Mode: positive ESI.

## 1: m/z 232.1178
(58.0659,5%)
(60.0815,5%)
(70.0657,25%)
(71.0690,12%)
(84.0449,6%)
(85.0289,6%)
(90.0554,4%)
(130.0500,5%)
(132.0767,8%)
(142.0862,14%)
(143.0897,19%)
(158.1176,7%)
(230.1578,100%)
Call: Best ion formula, uncertain: C10H18NO5+. The call may need more than this one scan. Much of the strong signal is not assigned to this ion. Eluted at 20 s.

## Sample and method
Organism: Mus musculus
Instrument: Q Exactive
Study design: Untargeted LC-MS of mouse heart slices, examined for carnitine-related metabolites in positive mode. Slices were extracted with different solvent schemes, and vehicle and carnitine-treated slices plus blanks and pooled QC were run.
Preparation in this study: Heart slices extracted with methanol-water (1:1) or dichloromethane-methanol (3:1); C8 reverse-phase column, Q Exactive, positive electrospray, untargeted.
Run details: method: C8 column, positive mode, Q Exactive; material: heart slices; latitude and longitude as deposited: 35.19 N, 97.44 W; extract: aqueous only, no organic extraction
Dataset: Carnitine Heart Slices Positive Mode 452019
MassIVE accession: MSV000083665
